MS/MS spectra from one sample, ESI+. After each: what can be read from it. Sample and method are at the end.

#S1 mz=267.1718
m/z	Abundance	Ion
87.0416	928
96.0695	1400
98.9845	9999	H4O4P+
99.0356	798
101.0629	1661
107.0821	619
112.9921	749
132.9549	765
135.9680	928
153.9826	879
158.9613	765
161.0057	782
164.0727	945
167.9612	782
169.0193	700
169.0555	831
170.0055	847
172.0961	635
172.9265	912
174.0683	765
176.1442	945
181.8976	912
185.1268	749
186.9165	668
187.1231	798
188.0408	847
188.9771	668
199.1069	879
207.0136	879
211.0666	700
213.0991	700
225.1228	896	C9H22O4P+ (C3H6 lost)
226.1211	814
248.0168	994
249.2238	831
257.1257	749
Interpretation: Tentative composition C12H28O4P+. Confidence 0.80. Retention time: 6.7 min.

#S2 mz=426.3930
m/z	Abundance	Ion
85.1049	813
87.0564	945
91.0563	714
97.0667	846
107.0307	538
107.9665	670
112.0472	549
121.1021	1417	C9H13+
123.0880	692
132.0874	549
138.1278	3637	C9H16N+
162.0543	615
166.1245	2571
176.0569	549
177.0343	604
184.1324	2517	C10H18NO2+
184.8921	725
187.0034	538
190.0965	538
240.2657	1329
241.2715	560
242.2844	9999	C16H36N+
243.2890	1857
263.2024	692
263.9027	582
275.1135	703
279.1945	549
284.3305	560	C19H42N+
299.0936	549
310.3095	1230	C20H40NO+
330.1849	582
336.1252	813
338.1768	637
380.3894	1307	C25H50NO+ (CH2O2 lost)
380.4422	549
408.3804	1615	C26H50NO2+ (H2O lost)
Interpretation: Tentative composition C26H52NO3+. Confidence 0.80. Retention time: 9.0 min.

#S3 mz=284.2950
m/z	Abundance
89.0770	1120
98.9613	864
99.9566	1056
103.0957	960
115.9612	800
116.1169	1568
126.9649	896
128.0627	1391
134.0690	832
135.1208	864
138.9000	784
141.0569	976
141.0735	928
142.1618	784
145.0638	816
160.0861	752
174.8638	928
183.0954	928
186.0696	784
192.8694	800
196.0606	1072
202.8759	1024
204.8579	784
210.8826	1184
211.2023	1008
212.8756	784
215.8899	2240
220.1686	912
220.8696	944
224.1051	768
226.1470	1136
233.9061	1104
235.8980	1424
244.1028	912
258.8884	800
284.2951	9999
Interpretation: Tentative composition C18H38NO+. Some main peaks are unassigned, so the spectrum may be mixed. Retention time: 8.9 min.

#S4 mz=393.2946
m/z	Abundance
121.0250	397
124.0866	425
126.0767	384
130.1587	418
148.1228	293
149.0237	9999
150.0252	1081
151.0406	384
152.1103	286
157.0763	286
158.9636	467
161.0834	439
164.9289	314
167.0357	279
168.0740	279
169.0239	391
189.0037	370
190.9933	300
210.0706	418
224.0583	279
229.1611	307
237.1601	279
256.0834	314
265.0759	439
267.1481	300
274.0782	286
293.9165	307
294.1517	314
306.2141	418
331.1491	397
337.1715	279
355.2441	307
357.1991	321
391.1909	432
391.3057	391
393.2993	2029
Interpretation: Tentative composition C22H42NaO4+. This scan alone may not settle the call. Retention time: 9.6 min.

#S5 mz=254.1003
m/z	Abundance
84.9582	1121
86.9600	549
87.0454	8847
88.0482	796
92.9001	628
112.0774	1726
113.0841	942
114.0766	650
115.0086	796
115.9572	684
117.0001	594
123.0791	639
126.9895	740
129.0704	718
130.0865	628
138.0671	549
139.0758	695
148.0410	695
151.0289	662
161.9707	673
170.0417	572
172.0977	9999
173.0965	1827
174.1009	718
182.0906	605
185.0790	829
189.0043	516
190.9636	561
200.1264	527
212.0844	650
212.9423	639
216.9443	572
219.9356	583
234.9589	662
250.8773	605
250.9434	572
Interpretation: Tentative composition C10H17NNaO5+. Retention time: 3.1 min.

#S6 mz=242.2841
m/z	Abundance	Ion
98.1020	265
100.1133	4191
101.1148	235
104.0548	337
119.9583	281
123.9940	301
124.9611	352
128.1425	1317	C8H18N+
130.1583	1424	C8H20N+
132.9617	378
136.0746	255
136.8922	250
136.9317	260
138.0927	286
138.9398	464
142.1591	9999	C9H20N+
143.1638	1710
144.1696	250
147.1159	245
151.0362	255
152.0617	271
154.9709	352
157.0195	332
158.1075	342
160.9324	291
160.9879	265
169.0580	306
182.0745	306
184.2052	2256	C12H26N+ (C4H10 lost)
185.2083	577
186.2210	4074	C12H28N+ (C4H8 lost)
187.2256	715
192.8419	276
197.0557	245
202.8922	240
242.2839	7182	precursor
Interpretation: Composition C16H36N+; not identified further. This scan alone may not settle the call. Confidence 0.98. Retention time: 5.0 min.

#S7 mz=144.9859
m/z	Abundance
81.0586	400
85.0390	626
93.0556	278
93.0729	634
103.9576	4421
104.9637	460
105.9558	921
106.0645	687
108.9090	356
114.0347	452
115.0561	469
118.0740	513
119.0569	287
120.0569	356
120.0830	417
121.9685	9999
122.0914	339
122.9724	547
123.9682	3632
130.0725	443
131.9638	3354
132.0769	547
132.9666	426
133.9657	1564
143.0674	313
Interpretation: Likely inorganic or metal-containing ion. Confidence 0.80. Retention time: 11.0 min.

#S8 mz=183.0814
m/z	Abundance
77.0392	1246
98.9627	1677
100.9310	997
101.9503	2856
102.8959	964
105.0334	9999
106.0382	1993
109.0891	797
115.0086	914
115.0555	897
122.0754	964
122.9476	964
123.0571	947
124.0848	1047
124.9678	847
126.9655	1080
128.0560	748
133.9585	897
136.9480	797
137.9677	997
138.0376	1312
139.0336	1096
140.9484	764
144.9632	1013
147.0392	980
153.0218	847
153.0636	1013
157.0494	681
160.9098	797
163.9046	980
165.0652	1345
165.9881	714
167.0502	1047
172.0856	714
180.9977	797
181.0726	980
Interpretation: Composition C13H11O+; not identified further. This scan alone may not settle the call. Some main peaks are unassigned, so the spectrum may be mixed. Retention time: 5.9 min.

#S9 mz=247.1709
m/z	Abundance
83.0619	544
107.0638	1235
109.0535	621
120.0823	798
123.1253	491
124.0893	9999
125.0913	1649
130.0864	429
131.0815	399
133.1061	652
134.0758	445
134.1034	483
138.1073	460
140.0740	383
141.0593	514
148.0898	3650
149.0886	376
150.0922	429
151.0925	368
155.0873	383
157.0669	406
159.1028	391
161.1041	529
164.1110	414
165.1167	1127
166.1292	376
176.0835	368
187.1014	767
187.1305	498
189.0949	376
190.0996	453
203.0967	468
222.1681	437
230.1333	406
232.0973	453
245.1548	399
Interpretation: Composition C16H23O2+; not identified further. This scan alone may not settle the call. Confidence 0.90. Retention time: 10.9 min.

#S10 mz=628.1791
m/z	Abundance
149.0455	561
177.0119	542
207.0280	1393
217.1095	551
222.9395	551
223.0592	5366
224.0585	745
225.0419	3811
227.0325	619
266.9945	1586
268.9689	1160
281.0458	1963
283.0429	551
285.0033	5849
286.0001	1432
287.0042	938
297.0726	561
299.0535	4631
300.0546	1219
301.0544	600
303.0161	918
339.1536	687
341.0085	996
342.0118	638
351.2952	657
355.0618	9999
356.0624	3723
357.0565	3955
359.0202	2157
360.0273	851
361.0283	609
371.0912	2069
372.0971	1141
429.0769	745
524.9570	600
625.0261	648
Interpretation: Unassigned. Retention time: 9.3 min.

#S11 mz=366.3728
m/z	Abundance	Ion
88.0797	1070
95.0860	862	C7H11+
102.0969	835
109.0995	666	C8H13+
124.0893	783
138.9727	548
151.1463	614
165.9818	1332
166.9832	1214
168.1752	652	C11H22N+
174.0656	823
179.1197	601
184.8835	548
185.9745	574
199.9663	2049
200.9712	561
201.1296	601
209.0582	757
217.1231	783
227.0899	561
228.0947	875
229.0987	718
230.1742	901
244.9642	1136
251.1042	627
254.1029	561
254.1568	848
255.1339	627
284.2955	9999	C18H38NO+ (C6H10 lost)
285.2941	587
302.3034	744
306.1732	757
310.0646	601
324.3370	627
348.1465	587
366.3714	3132	precursor
Interpretation: Tentative composition C24H48NO+. Confidence 0.76. Retention time: 10.1 min.

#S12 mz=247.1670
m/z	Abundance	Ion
80.0521	1378
82.0406	880	C3H4N3+
95.0607	781	C5H7N2+
105.0736	897
106.0641	1030	C7H8N+
107.0592	930	C6H7N2+
116.9679	748
123.0902	748	C7H11N2+
124.0879	9999	C6H10N3+
125.0768	847
125.0934	897
131.0885	1047
134.9614	781
148.0884	2425
148.1160	930
149.0939	781
153.0809	714
156.0693	1130
156.8853	797
159.0089	997
160.0862	831	C9H10N3+ (C3H9N3 lost)
163.0784	731
165.1105	1179
166.9784	947
172.1065	1013
176.1334	714
179.0664	764
183.0471	947
186.1101	764
188.0953	764
189.1137	847	C10H13N4+ (C2H6N2 lost)
190.0958	847
194.1348	947
203.1387	731
203.9556	797
216.9473	764
Interpretation: Tentative composition C12H19N6+. This scan alone may not settle the call. Confidence 0.84. Retention time: 7.3 min.

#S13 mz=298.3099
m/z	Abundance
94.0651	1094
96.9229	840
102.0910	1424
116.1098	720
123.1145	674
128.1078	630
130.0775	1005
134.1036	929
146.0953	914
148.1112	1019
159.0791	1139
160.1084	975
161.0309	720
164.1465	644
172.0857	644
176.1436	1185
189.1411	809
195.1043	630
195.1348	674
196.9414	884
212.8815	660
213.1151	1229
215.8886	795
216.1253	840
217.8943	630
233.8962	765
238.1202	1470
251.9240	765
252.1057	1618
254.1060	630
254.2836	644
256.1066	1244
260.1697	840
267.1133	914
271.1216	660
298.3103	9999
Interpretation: Tentative composition C19H40NO+. This scan alone may not settle the call. Retention time: 9.1 min.

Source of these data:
Mass spectrometer: maXis
Sample metadata: blank injection
Material: stool
Method: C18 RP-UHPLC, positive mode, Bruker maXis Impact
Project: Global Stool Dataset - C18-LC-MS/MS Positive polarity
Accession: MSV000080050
